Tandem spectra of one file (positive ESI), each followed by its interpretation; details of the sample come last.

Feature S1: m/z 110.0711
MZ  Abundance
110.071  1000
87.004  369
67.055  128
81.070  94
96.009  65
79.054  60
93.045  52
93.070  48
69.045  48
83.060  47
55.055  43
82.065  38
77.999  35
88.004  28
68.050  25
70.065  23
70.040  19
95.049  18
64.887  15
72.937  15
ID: C5H8N3+; most likely C5H7N3 as [M+H]+. No structure assigned. It comes off at 556 s.

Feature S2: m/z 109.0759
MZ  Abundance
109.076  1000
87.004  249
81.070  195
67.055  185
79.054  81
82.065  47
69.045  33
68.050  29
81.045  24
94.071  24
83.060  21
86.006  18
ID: C6H9N2+; most likely C6H8N2 as [M+H]+. No structure assigned. It comes off at 560 s.

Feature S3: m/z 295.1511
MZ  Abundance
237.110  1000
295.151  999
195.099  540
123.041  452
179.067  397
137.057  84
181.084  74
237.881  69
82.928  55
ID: C14H24NaO5+; most likely C14H24O5 as [M+Na]+. No structure assigned. It comes off at 570 s.
Candidates for C14H24O5 [M+Na]+, with the chance of each: CC(CC1COC(C)(C)O1)C1OC(C)(C)OC1C=O: 0.10 | CC=CC1OC(C)(C)OC1C(O)C1COC(C)(C)O1: 0.05 | none of these: 0.85

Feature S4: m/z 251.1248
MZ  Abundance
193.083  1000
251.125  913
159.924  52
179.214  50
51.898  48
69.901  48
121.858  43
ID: Tentative composition C12H20NaO4+. It comes off at 579 s.

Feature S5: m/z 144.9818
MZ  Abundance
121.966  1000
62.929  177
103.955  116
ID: Likely inorganic or metal-containing ion. It comes off at 581 s.

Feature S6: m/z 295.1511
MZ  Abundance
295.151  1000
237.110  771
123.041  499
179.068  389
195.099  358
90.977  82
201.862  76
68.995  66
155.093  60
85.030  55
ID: C14H24NaO5+; most likely C14H24O5 as [M+Na]+. No structure assigned. It comes off at 601 s.
Candidates for C14H24O5 [M+Na]+, with the chance of each: CC(CC1COC(C)(C)O1)C1OC(C)(C)OC1C=O: 0.10 | CC=CC1OC(C)(C)OC1C(O)C1COC(C)(C)O1: 0.05 | none of these: 0.85

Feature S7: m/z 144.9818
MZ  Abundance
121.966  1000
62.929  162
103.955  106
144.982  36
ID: Likely inorganic or metal-containing ion. It comes off at 611 s.

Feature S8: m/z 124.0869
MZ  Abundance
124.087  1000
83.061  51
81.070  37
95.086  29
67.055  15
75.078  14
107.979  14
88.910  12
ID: Ion formula C6H10N3+; adduct and structure open. It comes off at 639 s.

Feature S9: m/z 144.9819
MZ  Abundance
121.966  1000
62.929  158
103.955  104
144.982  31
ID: Likely inorganic or metal-containing ion. It comes off at 641 s.

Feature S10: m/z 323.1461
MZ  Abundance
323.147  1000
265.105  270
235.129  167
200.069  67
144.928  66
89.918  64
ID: Tentative composition C15H24NaO6+. It comes off at 662 s.

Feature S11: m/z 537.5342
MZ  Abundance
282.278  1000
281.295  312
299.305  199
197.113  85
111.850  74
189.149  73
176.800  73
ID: [M+H]+ of C34H68N2O2; probably N-[2-(hexadecanoylamino)ethyl]hexadecanamide, CCCCCCCCCCCCCCCC(=O)NCCNC(=O)CCCCCCCCCCCCCCC or a near isomer. Class: Fatty Acyls. It comes off at 668 s.
Candidates for C34H68N2O2 [M+H]+, with the chance of each: N-[2-(hexadecanoylamino)ethyl]hexadecanamide, CCCCCCCCCCCCCCCC(=O)NCCNC(=O)CCCCCCCCCCCCCCC: 0.72 | 2-hexyl-N-[2-(2-hexyldecanoylamino)ethyl]decanamide, CCCCCCCCC(CCCCCC)C(=O)NCCNC(=O)C(CCCCCC)CCCCCCCC: 0.04 | none of these: 0.24

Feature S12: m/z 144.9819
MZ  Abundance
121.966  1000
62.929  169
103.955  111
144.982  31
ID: Likely inorganic or metal-containing ion. It comes off at 672 s.

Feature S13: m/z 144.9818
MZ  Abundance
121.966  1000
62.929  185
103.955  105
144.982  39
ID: Likely inorganic or metal-containing ion. It comes off at 702 s.

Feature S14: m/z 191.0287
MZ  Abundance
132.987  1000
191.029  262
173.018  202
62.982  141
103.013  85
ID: Likely inorganic or metal-containing ion. It comes off at 705 s.

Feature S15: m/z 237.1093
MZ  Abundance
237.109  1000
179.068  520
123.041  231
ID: Tentative composition C11H18NaO4+. It comes off at 705 s.

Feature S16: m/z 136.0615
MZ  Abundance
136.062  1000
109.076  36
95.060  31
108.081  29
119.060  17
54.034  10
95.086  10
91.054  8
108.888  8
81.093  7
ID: Tentative composition C5H6N5+. It comes off at 707 s.

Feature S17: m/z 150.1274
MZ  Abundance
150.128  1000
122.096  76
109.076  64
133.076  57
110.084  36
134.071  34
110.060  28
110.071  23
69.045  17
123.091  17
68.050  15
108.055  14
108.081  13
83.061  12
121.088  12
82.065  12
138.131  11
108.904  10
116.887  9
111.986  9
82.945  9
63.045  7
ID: Ion formula C10H16N+; adduct and structure open. It comes off at 707 s.

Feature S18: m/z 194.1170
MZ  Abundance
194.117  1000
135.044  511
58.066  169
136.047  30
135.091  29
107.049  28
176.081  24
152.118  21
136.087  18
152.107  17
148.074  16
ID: Tentatively (4-carboxyphenyl)methyl-trimethylazanium, C[N+](C)(C)Cc1ccc(C(=O)O)cc1 (C11H16NO2, [M]+). It comes off at 708 s.
Candidates for C11H16NO2 [M]+, with the chance of each: (4-carboxyphenyl)methyl-trimethylazanium, C[N+](C)(C)Cc1ccc(C(=O)O)cc1: 0.56 | (3-carboxyphenyl)methyl-trimethylazanium, C[N+](C)(C)Cc1cccc(C(=O)O)c1: 0.06 | none of these: 0.38

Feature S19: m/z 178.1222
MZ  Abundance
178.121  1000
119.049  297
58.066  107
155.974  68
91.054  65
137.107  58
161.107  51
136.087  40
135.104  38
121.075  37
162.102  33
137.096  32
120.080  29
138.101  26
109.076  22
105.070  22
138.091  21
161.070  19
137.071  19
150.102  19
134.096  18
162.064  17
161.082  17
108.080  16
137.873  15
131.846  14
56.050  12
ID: C11H16NO+; most likely C11H16NO as [M]+. No structure assigned. It comes off at 708 s.
Candidates for C11H16NO [M]+, with the chance of each: trimethyl(phenacyl)azanium, C[N+](C)(C)CC(=O)c1ccccc1: 0.15 | (2-formylphenyl)methyl-trimethylazanium, C[N+](C)(C)Cc1ccccc1C=O: 0.13 | (4-formylphenyl)methyl-trimethylazanium, C[N+](C)(C)Cc1ccc(C=O)cc1: 0.04 | none of these: 0.68

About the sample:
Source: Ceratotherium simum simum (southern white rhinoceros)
MS platform: Q Exactive
Preparation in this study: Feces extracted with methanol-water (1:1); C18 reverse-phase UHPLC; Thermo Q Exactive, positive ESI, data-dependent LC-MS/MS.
Extract: methanol-water (1:1)
Setting: zoo
Material: feces
Health: healthy
Sex: female
Method: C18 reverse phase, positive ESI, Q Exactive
Latitude and longitude as deposited: 32.88 N, 117.23 W
Study: SD Zoo - Rhino fecal samples 2019
Keywords: Rhino, fecal
